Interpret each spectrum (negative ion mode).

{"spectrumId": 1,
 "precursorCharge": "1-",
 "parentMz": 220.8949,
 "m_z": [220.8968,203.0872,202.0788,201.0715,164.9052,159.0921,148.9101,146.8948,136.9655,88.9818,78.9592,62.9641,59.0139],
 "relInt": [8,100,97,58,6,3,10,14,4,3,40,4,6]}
Mass differences fit C2H2O3 to 146.8948. RT = 5.6 min Energy setting: 40.

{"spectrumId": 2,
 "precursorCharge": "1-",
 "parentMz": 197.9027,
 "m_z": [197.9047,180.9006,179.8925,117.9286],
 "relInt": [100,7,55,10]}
Reads as inorganic or metal-containing ion. The spectrum may be mixed. RT = 5.6 min Energy setting: 40.

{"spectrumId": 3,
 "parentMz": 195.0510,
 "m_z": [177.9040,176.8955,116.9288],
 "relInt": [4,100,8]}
Best ion formula, uncertain: C6H11O7-. The spectrum may be mixed. RT = 5.6 min Energy setting: 30.

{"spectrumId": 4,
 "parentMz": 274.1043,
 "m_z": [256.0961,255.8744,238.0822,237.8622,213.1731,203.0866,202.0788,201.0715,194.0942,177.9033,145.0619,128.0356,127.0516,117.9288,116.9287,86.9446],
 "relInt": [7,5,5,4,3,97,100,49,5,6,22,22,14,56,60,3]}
No annotation. The spectrum may be mixed. RT = 5.6 min Energy setting: 40.

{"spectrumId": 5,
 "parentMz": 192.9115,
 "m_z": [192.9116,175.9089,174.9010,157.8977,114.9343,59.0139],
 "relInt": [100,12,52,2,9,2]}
Reads as inorganic or metal-containing ion. RT = 5.6 min Energy setting: 40.

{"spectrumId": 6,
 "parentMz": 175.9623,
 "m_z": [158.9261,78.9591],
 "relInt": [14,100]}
Reads as inorganic or metal-containing ion. RT = 5.7 min Energy setting: 40.

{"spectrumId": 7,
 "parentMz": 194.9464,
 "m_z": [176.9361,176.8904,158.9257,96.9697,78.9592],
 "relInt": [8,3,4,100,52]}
Reads as inorganic or metal-containing ion. RT = 5.7 min Energy setting: 40.

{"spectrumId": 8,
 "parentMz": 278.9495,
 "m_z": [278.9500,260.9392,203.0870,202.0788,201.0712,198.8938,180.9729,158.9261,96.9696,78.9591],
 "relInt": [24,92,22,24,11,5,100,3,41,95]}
Reads as inorganic or metal-containing ion. RT = 5.7 min Energy setting: 40.

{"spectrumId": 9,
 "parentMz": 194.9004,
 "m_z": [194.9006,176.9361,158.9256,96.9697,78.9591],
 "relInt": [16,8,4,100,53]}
Reads as inorganic or metal-containing ion. The spectrum may be mixed. RT = 5.7 min Energy setting: 40.

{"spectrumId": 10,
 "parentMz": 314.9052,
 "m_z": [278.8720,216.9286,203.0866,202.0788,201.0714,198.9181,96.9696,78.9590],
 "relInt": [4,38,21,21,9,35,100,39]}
Reads as inorganic or metal-containing ion. RT = 5.7 min Energy setting: 40.

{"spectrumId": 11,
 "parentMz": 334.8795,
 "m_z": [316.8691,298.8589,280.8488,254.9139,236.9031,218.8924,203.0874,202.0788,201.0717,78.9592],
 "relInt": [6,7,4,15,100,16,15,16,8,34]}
Reads as inorganic or metal-containing ion. RT = 5.7 min Energy setting: 40.

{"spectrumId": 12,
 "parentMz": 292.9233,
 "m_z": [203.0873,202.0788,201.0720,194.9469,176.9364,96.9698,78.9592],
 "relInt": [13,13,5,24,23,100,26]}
Reads as inorganic or metal-containing ion. RT = 5.7 min Energy setting: 40.

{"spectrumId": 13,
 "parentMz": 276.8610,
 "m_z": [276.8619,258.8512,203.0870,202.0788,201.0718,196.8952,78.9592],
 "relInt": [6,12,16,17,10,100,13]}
Reads as inorganic or metal-containing ion. RT = 5.7 min Energy setting: 40.

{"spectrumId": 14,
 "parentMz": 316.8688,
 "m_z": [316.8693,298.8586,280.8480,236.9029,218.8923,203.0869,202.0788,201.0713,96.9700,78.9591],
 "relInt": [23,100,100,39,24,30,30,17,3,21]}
Reads as inorganic or metal-containing ion. RT = 5.7 min Energy setting: 40.

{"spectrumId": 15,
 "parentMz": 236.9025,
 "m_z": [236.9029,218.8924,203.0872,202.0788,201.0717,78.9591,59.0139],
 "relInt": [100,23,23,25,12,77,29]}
Reads as inorganic or metal-containing ion. RT = 5.7 min Energy setting: 40.

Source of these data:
MS platform: Thermo Orbitrap Exploris 120
Sample metadata: run type: pooled QC; chromatography: HILIC; Atlantis Premier BEH Z-HILIC Column (2.1 × 100 mm, 1.7 μm); material: Colon
Data set: Metabolic Flux Analysis of Glycolysis and the Pentose Phosphate Pathway Using U-¹³C-Glucose Stable Isotope Tracing in WT type and TIGAR-knockout HIEC-6 cells
